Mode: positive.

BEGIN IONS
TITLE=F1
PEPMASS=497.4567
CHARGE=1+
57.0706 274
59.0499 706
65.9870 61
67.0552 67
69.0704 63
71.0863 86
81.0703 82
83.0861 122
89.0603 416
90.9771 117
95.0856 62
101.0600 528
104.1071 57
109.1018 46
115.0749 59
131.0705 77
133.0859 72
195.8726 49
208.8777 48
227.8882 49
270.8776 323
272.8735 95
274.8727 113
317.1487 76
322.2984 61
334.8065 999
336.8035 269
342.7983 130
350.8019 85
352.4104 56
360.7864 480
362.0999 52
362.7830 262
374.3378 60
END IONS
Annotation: Best ion formula, uncertain: C31H61O4+. This spectrum alone may not be enough to confirm it. Some main peaks are unassigned, so the spectrum may be mixed. Elutes at 38.6 min.

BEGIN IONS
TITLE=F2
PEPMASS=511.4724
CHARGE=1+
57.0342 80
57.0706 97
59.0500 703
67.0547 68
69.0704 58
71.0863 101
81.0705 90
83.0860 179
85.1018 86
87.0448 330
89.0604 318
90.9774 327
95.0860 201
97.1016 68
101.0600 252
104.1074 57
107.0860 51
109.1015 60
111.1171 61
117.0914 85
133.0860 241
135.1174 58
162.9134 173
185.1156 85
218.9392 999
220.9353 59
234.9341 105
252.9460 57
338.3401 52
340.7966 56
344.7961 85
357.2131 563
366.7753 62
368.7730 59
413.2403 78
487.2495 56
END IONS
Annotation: Fragments with one fitting formula: 135.1174 C10H15+, 133.0860 C6H13O3+, 117.0914 C6H13O2+, 111.1171 C8H15+, 109.1015 C8H13+, 107.0860 C8H11+, 104.1074 C5H14NO+, 101.0600 C5H9O2+, 97.1016 C7H13+, 95.0860 C7H11+, 89.0604 C4H9O2+, 87.0448 C4H7O2+, 85.1018 C6H13+, 83.0860 C6H11+, 81.0705 C6H9+, 71.0863 C5H11+, 69.0704 C5H9+, 67.0547 C5H7+, 57.0342 C3H5O+. Elutes at 38.6 min.

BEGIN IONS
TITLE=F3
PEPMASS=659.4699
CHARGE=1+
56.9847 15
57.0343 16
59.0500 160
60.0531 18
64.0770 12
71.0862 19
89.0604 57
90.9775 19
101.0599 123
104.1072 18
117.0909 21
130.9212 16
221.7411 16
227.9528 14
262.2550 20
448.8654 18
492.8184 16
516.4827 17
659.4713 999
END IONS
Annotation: [M+Na]+ of C34H68O10; a weak lead is CCCCCCCCCCCCCCCCCC(=O)OCCOCCOCCOCCOCCOCCOCCOCCO or something close to it. Class: Fatty Acyls. Another ion of the same compound would help confirm this. Confidence 0.66. Elutes at 38.5 min.
Assigned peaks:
- m/z 57.0343 C3H5O+
- m/z 59.0500 C3H7O+
- m/z 71.0862 C5H11+
- m/z 101.0599 C5H9O2+
- m/z 117.0909 C6H13O2+
- m/z 659.4713 C34H68NaO10+ (precursor)

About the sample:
Organism: Bathymodiolus puteoserpentis
Acquired on: Q Exactive
Study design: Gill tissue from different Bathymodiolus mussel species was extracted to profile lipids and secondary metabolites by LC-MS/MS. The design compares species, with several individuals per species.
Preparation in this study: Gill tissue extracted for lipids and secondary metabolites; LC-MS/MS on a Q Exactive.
Sample metadata: material: gill tissue
Dataset: Bathymodiolus comp
MassIVE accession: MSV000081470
